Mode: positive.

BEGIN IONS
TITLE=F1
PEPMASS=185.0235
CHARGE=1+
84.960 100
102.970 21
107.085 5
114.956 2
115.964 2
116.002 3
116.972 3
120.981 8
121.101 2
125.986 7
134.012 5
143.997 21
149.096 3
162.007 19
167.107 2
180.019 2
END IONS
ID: Likely calcium adduct ion: CaC5H9N2O3+. It comes off at 8.2 min.

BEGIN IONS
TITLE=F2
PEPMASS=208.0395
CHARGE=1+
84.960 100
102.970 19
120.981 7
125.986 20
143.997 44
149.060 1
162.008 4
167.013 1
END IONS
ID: Likely calcium adduct ion: CaC7H10N3O2+. It comes off at 8.2 min.

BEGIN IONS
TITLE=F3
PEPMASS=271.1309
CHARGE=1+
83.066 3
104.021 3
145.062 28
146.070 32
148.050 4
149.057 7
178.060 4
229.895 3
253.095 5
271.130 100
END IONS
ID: Likely formula C15H20O3 ([M+Na]+, ion C15H20NaO3+). It comes off at 7.9 min.
Fragment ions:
  145.062 C8H10NaO+ (loss of C7H10O2)
  149.057 C7H10NaO2+ (loss of C8H10O)
  271.130 precursor

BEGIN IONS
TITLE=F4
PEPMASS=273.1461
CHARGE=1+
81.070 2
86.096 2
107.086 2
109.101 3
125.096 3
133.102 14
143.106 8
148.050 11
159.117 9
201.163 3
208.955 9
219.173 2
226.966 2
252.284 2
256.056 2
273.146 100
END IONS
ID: Small ions: 159.117 C12H15+, 133.102 C10H13+, 109.101 C8H13+, 107.086 C8H11+, 86.096 C5H12N+, 81.070 C6H9+. It comes off at 7.9 min.

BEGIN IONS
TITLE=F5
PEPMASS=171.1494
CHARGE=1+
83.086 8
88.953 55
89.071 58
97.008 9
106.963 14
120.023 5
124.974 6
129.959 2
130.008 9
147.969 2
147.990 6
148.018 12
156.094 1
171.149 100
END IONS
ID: Likely formula C9H18N2O ([M+H]+, ion C9H19N2O+). It comes off at 8.1 min.

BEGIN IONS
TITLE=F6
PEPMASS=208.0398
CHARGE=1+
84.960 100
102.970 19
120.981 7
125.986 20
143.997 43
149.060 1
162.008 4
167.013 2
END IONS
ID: Likely calcium adduct ion: CaC7H10N3O2+. It comes off at 8.5 min.

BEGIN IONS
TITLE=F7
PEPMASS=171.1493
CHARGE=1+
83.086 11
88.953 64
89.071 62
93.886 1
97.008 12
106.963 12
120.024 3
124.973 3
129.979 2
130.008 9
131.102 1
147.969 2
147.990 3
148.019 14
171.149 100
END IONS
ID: Likely formula C9H18N2O ([M+H]+, ion C9H19N2O+). It comes off at 8.6 min.

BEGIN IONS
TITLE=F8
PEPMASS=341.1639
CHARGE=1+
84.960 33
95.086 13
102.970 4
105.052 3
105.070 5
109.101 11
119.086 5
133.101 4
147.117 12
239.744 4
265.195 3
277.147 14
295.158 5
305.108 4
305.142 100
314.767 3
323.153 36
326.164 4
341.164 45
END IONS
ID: Mass differences fit H2O to 323.153, 2 H2O to 305.142, CH2O2 + H2O to 277.147. Small ions: 147.117 C11H15+, 109.101 C8H13+, 95.086 C7H11+. It comes off at 8.1 min.

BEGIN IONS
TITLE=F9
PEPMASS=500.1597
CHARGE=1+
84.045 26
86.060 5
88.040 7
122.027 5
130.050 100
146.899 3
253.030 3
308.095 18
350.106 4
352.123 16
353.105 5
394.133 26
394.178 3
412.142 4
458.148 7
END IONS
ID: Likely formula C22H29NO10S ([M+H]+, ion C22H30NO10S+). Likely class: Carboxylic acids and derivatives. It comes off at 8.5 min.
Fragment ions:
  84.045 C4H6NO+
  86.060 C4H8NO+
  88.040 C3H6NO2+
  122.027 C3H8NO2S+
  130.050 C5H8NO3+
  308.095 C15H18NO4S+ (loss of C7H12O6)
  350.106 C17H20NO5S+ (loss of C5H10O5)
  353.105 C17H21O6S+ (loss of C5H9NO4)
  394.133 C19H24NO6S+ (loss of C3H6O4)
  458.148 C20H28NO9S+ (loss of C2H2O)

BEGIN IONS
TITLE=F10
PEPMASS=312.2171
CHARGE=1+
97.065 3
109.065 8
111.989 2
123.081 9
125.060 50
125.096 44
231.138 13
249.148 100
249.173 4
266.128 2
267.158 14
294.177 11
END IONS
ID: Likely formula C17H26O4 ([M+NH4]+, ion C17H30NO4+). It comes off at 7.6 min.
Fragment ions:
  109.065 C7H9O+
  123.081 C8H11O+ (loss of C9H19NO3)
  125.060 C7H9O2+ (loss of C10H21NO2)
  125.096 C8H13O+ (loss of C9H17NO3)
  231.138 C15H19O2+ (loss of C2H11NO2)
  249.148 C15H21O3+ (loss of C2H9NO)

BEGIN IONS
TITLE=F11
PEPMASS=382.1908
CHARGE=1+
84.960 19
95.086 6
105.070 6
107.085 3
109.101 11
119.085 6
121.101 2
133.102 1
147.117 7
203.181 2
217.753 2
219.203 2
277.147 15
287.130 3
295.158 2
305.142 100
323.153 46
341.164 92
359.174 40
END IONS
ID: Small ions: 147.117 C11H15+, 119.085 C9H11+, 109.101 C8H13+, 105.070 C8H9+, 95.086 C7H11+. Tentative formulas, best first: C16H32NO7S+, score 0.32. It comes off at 8.2 min.

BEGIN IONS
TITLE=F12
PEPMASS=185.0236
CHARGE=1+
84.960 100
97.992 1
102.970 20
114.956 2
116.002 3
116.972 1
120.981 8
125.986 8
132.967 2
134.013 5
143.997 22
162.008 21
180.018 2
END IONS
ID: Likely calcium adduct ion: CaC5H9N2O3+. It comes off at 7.7 min.

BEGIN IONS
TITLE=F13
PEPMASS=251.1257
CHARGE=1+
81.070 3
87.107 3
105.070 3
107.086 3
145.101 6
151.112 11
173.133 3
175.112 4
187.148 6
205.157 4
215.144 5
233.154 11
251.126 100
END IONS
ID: Best ion formula, uncertain: C12H20NaO4+. This ion alone may not settle the call. It comes off at 7.7 min.

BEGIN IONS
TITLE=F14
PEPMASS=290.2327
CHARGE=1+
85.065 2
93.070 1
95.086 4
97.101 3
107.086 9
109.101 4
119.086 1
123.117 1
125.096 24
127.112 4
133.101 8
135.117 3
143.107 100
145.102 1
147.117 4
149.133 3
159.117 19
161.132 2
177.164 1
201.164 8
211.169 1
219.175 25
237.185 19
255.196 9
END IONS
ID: Likely formula C15H28O4 ([M+NH4]+, ion C15H32NO4+). It comes off at 8.6 min.
Fragment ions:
  107.086 C8H11+ (loss of C7H21NO4)
  125.096 C8H13O+ (loss of C7H19NO3)
  127.112 C8H15O+ (loss of C7H17NO3)
  133.101 C10H13+ (loss of C5H19NO4)
  143.107 C8H15O2+ (loss of C7H17NO2)
  159.117 C12H15+ (loss of C3H17NO4)
  201.164 C15H21+ (loss of H11NO4)
  219.175 C15H23O+ (loss of H9NO3)
  237.185 C15H25O2+ (loss of 2 H2O + NH3)
  255.196 C15H27O3+ (loss of H2O + NH3)
Ranked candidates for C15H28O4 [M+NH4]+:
  5-hydroxyepicyclonerodiol oxide, CC1C(C2(C)CCC(C(C)(C)O)O2)C(O)CC1(C)O: 0.18
  none of these: 0.82

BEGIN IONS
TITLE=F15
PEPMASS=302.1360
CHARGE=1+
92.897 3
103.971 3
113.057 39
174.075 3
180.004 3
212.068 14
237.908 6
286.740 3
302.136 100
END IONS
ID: Best ion formula, uncertain: C15H21NNaO4+. It comes off at 8.0 min.
Fragment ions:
  113.057 C4H10NaO2+ (loss of C11H11NO2)
  174.075 C7H12NO4+ (loss of C8H9Na)
  212.068 C11H11NNaO2+ (loss of C4H10O2)
  302.136 precursor

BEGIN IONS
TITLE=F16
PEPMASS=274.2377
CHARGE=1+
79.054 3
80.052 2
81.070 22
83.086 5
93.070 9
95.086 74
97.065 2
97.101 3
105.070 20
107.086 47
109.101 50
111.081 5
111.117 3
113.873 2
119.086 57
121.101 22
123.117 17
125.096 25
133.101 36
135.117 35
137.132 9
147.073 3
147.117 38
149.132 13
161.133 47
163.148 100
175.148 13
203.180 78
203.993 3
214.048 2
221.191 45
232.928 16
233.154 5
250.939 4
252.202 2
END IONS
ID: Likely formula C15H28O3 ([M+NH4]+, ion C15H32NO3+). It comes off at 8.1 min.
Fragment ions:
  81.070 C6H9+ (loss of C9H23NO3)
  83.086 C6H11+ (loss of C9H21NO3)
  93.070 C7H9+ (loss of C8H23NO3)
  95.086 C7H11+ (loss of C8H21NO3)
  105.070 C8H9+ (loss of C7H23NO3)
  107.086 C8H11+ (loss of C7H21NO3)
  109.101 C8H13+ (loss of C7H19NO3)
  111.081 C7H11O+ (loss of C8H21NO2)
  119.086 C9H11+ (loss of C6H21NO3)
  121.101 C9H13+ (loss of C6H19NO3)
  123.117 C9H15+ (loss of C6H17NO3)
  125.096 C8H13O+ (loss of C7H19NO2)
  133.101 C10H13+ (loss of C5H19NO3)
  135.117 C10H15+ (loss of C5H17NO3)
  137.132 C10H17+ (loss of C5H15NO3)
  147.117 C11H15+ (loss of C4H17NO3)
  149.132 C11H17+ (loss of C4H15NO3)
  161.133 C12H17+ (loss of C3H15NO3)
  163.148 C12H19+ (loss of C3H13NO3)
  175.148 C13H19+ (loss of C2H13NO3)
  203.180 C15H23+ (loss of H9NO3)
  221.191 C15H25O+ (loss of 2 H2O + NH3)

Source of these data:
Species: Fusarium culmorum
Mass spectrometer: Q-Exactive
Preparation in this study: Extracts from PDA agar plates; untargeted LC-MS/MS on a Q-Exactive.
Sample metadata: medium: PDA agar; treatment: monoculture
Data set: Fusarium - Serratia Interaction
Keywords: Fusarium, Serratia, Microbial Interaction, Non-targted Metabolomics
